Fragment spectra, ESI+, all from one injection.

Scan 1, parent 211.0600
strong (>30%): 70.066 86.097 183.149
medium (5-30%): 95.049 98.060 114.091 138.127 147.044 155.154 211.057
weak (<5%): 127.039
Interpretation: Low-mass fragments fit 95.049 C6H7O+. No formula scored well. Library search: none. Retention 366 s.

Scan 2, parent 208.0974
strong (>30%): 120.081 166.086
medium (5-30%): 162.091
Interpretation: [M+H]+ of C11H13NO3; probably N-acetylphenylalanine, CC(=O)NC(Cc1ccccc1)C(=O)O or a near isomer. Retention 366 s.
Fragment ions: 166.086 C9H12NO2+ (loss of C2H2O) | 162.091 C10H12NO+ (loss of CH2O2) | 120.081 C8H10N+ (loss of C3H4O3)
Chance of each structure for C11H13NO3 [M+H]+: N-acetylphenylalanine, CC(=O)NC(Cc1ccccc1)C(=O)O 46% | none of these 54%

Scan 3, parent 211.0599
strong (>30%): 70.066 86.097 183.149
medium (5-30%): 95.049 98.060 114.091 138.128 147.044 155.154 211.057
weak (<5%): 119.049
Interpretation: Losses from the precursor: CH2O2 + H2O to 147.044. Low-mass fragments fit 95.049 C6H7O+. No formula scored well. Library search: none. Retention 367 s.

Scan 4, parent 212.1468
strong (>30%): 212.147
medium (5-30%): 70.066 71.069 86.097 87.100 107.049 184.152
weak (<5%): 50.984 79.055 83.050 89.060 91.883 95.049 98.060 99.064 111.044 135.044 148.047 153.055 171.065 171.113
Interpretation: Losses from the precursor: CO to 184.152. Low-mass fragments fit 86.097 C5H12N+, 79.055 C6H7+, 70.066 C4H8N+. No formula scored well. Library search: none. Retention 367 s.

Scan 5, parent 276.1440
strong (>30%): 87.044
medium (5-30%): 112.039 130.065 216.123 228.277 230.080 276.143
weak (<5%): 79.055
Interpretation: Likely 2-[bis(2-acetyloxyethyl)amino]ethyl acetate, CC(=O)OCCN(CCOC(C)=O)CCOC(C)=O (C12H21NO6, [M+H]+). Retention 368 s.
Fragment ions: 276.143 precursor | 216.123 C10H18NO4+ (piece *CCN(CCOC(C)=O)CCOC(C)=O) | 130.065 C9H8N+ (loss of C3H14O6) | 112.039 C5H6NO2+ (loss of C7H16O4) | 87.044 C4H7O2+ (piece *CCOC(C)=O) | 79.055 C6H7+ (loss of C6H15NO6)
Chance of each structure for C12H21NO6 [M+H]+: 2-[bis(2-acetyloxyethyl)amino]ethyl acetate, CC(=O)OCCN(CCOC(C)=O)CCOC(C)=O 77% | none of these 23%

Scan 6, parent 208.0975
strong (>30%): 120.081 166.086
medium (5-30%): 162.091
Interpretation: [M+H]+ of C11H13NO3; probably N-acetylphenylalanine, CC(=O)NC(Cc1ccccc1)C(=O)O or a near isomer. Retention 368 s.
Fragment ions: 166.086 C9H12NO2+ (loss of C2H2O) | 162.091 C10H12NO+ (loss of CH2O2) | 120.081 C8H10N+ (loss of C3H4O3)
Chance of each structure for C11H13NO3 [M+H]+: N-acetylphenylalanine, CC(=O)NC(Cc1ccccc1)C(=O)O 46% | none of these 54%

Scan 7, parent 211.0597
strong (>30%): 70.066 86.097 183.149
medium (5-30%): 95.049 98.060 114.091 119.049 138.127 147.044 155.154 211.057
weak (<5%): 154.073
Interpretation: Losses from the precursor: CH2O2 + H2O to 147.044. Low-mass fragments fit 95.049 C6H7O+. No formula scored well. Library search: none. Retention 369 s.

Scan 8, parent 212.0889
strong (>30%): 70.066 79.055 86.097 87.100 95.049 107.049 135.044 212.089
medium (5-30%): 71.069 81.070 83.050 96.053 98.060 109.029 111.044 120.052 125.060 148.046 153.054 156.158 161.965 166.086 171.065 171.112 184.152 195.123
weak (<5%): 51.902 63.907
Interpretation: Losses from the precursor: C2H8NO4P to 71.069. Low-mass fragments fit 98.060 C5H8NO+, 86.097 C5H12N+, 83.050 C5H7O+, 81.070 C6H9+, 70.066 C4H8N+. No formula scored well. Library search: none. Retention 370 s.

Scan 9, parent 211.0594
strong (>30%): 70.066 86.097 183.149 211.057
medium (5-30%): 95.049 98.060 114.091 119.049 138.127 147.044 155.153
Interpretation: Losses from the precursor: CH2O2 + H2O to 147.044. Low-mass fragments fit 95.049 C6H7O+. No formula scored well. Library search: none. Retention 371 s.

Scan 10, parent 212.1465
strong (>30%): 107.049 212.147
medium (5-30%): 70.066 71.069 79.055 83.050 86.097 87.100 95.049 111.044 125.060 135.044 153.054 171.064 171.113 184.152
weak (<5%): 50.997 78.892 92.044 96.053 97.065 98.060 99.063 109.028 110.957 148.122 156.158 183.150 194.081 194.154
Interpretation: Losses from the precursor: CO to 184.152. Low-mass fragments fit 86.097 C5H12N+, 79.055 C6H7+, 70.066 C4H8N+. No formula scored well. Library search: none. Retention 372 s.

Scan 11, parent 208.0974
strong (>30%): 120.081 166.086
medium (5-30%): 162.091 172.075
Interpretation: [M+H]+ of C11H13NO3; probably N-acetylphenylalanine, CC(=O)NC(Cc1ccccc1)C(=O)O or a near isomer. Class: Carboxylic acids and derivatives. Retention 372 s.
Fragment ions: 172.075 C11H10NO+ (loss of 2 H2O) | 166.086 C9H12NO2+ (loss of C2H2O) | 162.091 C10H12NO+ (loss of CH2O2) | 120.081 C8H10N+ (loss of C3H4O3)
Chance of each structure for C11H13NO3 [M+H]+: N-acetylphenylalanine, CC(=O)NC(Cc1ccccc1)C(=O)O 45% | none of these 55%

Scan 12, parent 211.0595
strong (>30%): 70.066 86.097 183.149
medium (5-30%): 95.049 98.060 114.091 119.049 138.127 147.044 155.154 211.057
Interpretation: Low-mass fragments fit 95.049 C6H7O+. No formula scored well. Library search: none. Retention 373 s.

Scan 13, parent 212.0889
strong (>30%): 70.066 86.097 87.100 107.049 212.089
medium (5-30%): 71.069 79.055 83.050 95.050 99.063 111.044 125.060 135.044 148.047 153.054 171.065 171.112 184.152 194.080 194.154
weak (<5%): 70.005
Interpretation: Low-mass fragments fit 86.097 C5H12N+, 83.050 C5H7O+, 70.066 C4H8N+. No formula scored well. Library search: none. Retention 373 s.

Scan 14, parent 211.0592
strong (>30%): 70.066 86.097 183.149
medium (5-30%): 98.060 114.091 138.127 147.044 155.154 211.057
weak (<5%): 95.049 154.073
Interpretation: No formula scored well. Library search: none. Retention 374 s.

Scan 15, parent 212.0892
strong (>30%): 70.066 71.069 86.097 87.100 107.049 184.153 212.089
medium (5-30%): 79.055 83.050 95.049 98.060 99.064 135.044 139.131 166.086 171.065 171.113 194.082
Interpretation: Low-mass fragments fit 86.097 C5H12N+, 83.050 C5H7O+, 70.066 C4H8N+. No formula scored well. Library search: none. Retention 375 s.

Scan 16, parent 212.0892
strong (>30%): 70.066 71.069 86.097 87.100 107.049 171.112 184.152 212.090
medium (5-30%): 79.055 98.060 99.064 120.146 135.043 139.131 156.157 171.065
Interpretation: Losses from the precursor: C2H8NO4P to 71.069. Low-mass fragments fit 86.097 C5H12N+, 70.066 C4H8N+. No formula scored well. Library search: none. Retention 376 s.

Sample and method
Sample origin: Streptomyces coelicolor
Mass spectrometer: Diones UltiMate 3000
Preparation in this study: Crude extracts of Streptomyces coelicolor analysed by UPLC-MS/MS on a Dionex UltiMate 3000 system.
Dataset: Streptomyces data August 2019
